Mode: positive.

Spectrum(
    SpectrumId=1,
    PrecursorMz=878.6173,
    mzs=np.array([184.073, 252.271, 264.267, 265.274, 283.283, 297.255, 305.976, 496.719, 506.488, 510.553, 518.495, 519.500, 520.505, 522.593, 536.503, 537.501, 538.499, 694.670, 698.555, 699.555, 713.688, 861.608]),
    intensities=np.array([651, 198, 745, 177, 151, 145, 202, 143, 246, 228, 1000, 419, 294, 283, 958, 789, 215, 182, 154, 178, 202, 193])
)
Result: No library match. No formula scored well. Mass differences fit C6H12O6 to 698.555. Elutes at 617 s.

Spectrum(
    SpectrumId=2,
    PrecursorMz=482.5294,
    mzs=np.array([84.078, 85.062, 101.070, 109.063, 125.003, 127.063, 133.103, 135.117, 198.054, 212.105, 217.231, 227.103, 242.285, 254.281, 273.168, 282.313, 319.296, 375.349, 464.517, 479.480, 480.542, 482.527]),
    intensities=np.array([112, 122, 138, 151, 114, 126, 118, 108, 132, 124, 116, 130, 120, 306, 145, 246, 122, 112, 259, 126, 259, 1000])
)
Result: Composition C32H68NO+; not identified further. A better scan would help confirm this. Much of the strong signal is not assigned to this ion. Elutes at 517 s.

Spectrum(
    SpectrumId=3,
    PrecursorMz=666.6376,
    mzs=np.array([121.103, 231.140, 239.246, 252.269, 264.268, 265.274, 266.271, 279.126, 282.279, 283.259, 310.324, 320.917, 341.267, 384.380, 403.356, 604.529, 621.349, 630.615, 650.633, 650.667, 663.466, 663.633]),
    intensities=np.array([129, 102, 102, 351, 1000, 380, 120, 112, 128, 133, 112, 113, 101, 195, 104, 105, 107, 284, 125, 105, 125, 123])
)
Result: Likely the lipid Cer 42:1;O3 (C42H83NO4, [M+H]+). Elutes at 627 s.

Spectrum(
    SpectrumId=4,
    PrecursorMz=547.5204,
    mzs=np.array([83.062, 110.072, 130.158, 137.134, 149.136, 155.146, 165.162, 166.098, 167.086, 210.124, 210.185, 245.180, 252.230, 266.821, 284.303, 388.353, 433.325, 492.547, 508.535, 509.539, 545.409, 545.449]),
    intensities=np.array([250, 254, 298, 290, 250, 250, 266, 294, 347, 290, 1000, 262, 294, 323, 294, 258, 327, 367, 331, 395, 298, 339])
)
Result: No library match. No formula scored well. Small ions: 130.158 C8H20N+. Elutes at 624 s.

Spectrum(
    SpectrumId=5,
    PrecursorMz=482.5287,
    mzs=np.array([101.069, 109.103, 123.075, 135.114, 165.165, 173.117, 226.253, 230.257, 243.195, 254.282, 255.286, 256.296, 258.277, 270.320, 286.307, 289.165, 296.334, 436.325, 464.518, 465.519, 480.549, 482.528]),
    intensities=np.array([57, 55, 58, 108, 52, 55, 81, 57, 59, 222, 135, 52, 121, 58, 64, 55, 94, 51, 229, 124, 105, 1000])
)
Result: Composition C32H68NO+; not identified further. A better scan would help confirm this. Elutes at 546 s.

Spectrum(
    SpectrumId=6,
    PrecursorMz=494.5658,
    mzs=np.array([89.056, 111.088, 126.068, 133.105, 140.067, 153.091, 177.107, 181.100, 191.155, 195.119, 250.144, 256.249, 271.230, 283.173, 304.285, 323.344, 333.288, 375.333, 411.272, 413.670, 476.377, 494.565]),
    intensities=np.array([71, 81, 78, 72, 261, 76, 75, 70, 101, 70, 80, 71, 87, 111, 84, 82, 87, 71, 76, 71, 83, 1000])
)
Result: Ion formula probably C34H72N+. Elutes at 506 s.

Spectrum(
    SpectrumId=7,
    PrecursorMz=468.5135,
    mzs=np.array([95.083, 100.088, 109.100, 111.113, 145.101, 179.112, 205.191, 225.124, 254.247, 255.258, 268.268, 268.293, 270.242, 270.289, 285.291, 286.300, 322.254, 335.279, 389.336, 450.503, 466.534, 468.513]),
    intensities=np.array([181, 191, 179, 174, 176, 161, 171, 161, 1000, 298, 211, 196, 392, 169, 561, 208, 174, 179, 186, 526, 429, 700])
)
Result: Ion formula probably C31H66NO+. Much of the strong signal is not assigned to this ion. Elutes at 618 s.

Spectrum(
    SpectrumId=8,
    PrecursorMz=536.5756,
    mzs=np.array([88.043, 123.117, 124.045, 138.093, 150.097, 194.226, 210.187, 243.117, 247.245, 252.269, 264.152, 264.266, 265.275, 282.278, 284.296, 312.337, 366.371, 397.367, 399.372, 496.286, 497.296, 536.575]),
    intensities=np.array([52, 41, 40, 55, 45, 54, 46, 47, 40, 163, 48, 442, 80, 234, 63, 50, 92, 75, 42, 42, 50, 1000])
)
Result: Ion formula probably C36H74NO+. Elutes at 548 s.

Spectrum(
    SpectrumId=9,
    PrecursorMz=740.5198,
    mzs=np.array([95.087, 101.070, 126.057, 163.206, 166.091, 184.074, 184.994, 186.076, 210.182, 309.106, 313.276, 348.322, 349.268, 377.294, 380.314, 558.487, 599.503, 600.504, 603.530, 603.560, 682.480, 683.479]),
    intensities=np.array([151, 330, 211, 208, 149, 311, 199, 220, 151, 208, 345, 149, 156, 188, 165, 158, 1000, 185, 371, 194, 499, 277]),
    annotation=["", "", "", "", "", "", "", "C8H12NO4+", "", "", "C22H35N+•", "", "", "C23H39NO3+•", "C23H42NO3+", "C36H64NO3+", "C39H67O4+", "", "C39H71O4+", "C39H73NO3+•", "C38H69NO7P+ loss of C3H6O", ""]
)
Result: Ion formula probably C41H75NO8P+. Class: Glycerophospholipids. Elutes at 490 s.

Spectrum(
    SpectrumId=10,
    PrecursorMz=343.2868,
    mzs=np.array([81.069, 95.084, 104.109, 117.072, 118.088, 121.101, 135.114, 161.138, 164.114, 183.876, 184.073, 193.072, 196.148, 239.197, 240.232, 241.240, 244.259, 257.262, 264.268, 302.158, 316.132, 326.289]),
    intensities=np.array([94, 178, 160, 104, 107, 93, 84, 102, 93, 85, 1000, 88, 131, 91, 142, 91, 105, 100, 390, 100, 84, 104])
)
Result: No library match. No formula scored well. Small ions: 121.101 C9H13+. Elutes at 529 s.

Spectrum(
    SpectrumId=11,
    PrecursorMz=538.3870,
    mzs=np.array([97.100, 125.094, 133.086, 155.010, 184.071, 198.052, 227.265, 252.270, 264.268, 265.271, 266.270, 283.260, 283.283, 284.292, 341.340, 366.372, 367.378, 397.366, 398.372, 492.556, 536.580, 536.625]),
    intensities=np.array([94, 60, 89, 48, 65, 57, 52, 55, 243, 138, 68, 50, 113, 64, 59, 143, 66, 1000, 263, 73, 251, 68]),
    annotation=["", "", "", "C3H8O5P+", "", "C5H13NO5P+", "", "", "C18H34N+", "", "", "", "", "", "C22H45O2+", "C24H48NO+", "", "C25H49O3+", "", "", "", ""]
)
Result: Ion formula probably C27H57NO7P+. A better scan would help confirm this. Elutes at 532 s.

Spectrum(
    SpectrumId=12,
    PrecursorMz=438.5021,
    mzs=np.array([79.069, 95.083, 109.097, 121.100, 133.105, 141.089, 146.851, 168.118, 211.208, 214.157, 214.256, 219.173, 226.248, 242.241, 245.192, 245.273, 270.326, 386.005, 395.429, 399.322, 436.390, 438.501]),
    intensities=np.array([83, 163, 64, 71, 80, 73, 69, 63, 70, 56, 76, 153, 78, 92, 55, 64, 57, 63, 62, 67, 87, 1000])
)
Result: Ion formula probably C30H64N+. A better scan would help confirm this. Elutes at 622 s.

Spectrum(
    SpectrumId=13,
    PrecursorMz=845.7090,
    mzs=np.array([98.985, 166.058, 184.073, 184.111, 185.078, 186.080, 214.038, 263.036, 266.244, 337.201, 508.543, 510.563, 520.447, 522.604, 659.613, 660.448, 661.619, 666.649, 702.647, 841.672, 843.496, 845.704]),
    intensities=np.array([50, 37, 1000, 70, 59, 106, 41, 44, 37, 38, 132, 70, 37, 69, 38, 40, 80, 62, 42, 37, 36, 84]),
    annotation=["", "", "", "C13H14N+", "", "", "", "", "", "", "C34H70NO+", "C34H72NO+", "", "", "", "", "C42H81N2O3+", "", "", "", "", "C48H98N2O7P+ (precursor)"]
)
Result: Ion formula probably C48H98N2O7P+. Elutes at 569 s.

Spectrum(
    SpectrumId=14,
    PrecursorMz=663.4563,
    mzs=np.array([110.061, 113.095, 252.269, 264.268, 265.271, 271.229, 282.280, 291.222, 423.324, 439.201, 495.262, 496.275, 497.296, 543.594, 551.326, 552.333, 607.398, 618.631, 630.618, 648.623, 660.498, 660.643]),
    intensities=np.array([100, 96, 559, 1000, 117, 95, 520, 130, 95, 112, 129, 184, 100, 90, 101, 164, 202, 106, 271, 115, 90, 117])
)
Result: Composition C42H64O4P+; not identified further. A better scan would help confirm this. Much of the strong signal is not assigned to this ion. Elutes at 635 s.

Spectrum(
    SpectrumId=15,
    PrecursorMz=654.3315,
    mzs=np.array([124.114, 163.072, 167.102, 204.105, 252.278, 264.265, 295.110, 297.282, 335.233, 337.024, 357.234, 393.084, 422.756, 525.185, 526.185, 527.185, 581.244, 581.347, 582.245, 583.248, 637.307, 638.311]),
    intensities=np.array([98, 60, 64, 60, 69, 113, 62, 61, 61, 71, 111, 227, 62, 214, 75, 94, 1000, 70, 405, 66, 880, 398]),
    annotation=["", "", "", "", "", "", "", "", "C17H36O4P+", "", "", "C15H23O8P2+", "", "", "", "", "C29H43O8P2+ loss of C4H11N", "", "", "", "C33H51O8P2+ loss of NH3", ""]
)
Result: Ion formula probably C33H54NO8P2+. This spectrum alone may not be enough to confirm it. Elutes at 519 s.
Candidates for C33H50O8P2 [M+NH4]+, with the chance of each: 30% CC(C)(C)c1ccc(OP2(=O)OCC3(CO2)COP(=O)(Oc2ccc(C(C)(C)C)cc2C(C)(C)C)OC3)c(C(C)(C)C)c1; 70% none of these

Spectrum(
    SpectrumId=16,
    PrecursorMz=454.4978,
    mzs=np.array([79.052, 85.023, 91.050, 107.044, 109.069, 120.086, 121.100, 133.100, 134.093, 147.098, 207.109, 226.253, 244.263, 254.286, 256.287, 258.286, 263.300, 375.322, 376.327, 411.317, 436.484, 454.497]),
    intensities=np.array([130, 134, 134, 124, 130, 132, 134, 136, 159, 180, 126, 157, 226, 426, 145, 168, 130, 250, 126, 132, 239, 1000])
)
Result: Ion formula probably C30H64NO+. Much of the strong signal is not assigned to this ion. Elutes at 552 s.

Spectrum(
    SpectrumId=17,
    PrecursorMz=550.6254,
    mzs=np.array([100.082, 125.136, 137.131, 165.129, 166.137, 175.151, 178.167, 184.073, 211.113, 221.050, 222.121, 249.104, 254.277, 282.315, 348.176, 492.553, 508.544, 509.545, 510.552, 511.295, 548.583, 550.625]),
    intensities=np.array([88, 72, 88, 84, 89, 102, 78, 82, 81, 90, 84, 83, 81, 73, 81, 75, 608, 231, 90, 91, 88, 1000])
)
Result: Ion formula probably C38H80N+. A better scan would help confirm this. Elutes at 605 s.

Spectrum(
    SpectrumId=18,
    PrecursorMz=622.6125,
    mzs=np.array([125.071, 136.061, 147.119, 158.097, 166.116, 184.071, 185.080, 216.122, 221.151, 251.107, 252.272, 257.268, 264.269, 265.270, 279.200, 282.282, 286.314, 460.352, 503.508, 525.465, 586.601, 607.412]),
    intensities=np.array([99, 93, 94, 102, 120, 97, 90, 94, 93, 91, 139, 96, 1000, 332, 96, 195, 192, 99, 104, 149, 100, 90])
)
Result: Likely the lipid Cer 40:1;O2 (C40H79NO3, [M+H]+). Elutes at 564 s.

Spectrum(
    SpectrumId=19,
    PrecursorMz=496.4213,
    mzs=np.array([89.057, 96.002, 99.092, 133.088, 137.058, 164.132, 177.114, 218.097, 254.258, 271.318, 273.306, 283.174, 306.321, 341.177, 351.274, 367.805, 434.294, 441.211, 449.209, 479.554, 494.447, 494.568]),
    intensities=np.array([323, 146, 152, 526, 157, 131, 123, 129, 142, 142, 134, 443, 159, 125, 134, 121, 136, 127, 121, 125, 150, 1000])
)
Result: Ion formula probably C26H58NO7+. Much of the strong signal is not assigned to this ion. Elutes at 508 s.

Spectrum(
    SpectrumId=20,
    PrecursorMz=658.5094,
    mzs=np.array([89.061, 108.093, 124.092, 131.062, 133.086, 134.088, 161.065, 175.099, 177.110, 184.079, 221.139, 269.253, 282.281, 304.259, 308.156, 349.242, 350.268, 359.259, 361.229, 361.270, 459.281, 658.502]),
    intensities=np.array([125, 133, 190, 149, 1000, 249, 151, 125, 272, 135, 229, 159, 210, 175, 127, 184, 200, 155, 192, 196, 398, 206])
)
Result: Ion formula probably C33H72NO11+. Elutes at 473 s.

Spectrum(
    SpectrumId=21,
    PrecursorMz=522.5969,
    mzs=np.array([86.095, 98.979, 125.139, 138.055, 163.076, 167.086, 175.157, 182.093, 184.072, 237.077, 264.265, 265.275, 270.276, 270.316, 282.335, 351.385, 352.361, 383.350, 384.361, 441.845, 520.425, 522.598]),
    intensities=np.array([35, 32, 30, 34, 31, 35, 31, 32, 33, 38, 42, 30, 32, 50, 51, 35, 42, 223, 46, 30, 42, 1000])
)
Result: Ion formula probably C36H76N+. Elutes at 510 s.

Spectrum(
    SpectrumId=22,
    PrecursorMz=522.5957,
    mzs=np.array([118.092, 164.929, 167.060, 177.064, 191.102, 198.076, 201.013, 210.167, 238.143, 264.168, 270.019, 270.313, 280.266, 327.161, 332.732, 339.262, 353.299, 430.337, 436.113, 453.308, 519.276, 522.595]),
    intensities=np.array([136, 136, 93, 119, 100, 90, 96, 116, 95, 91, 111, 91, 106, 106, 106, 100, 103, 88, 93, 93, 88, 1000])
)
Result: Ion formula probably C36H76N+. A better scan would help confirm this. Much of the strong signal is not assigned to this ion. Elutes at 484 s.

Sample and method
Source given for the study: Pseudomonas aeruginosa group
Instrument: maXis
Study design: Sputum samples from people with cystic fibrosis, healthy controls and a control group were grown in artificial media mimicking the CF lung at different pH values. The design tests how medium pH affects the metabolome of the resulting cultures. Raw sputum samples are also included.
Setting: pH 5.5
Material: sputum culture in artificial CF medium
Health: cystic fibrosis
Data set: WinCF pH Experiments
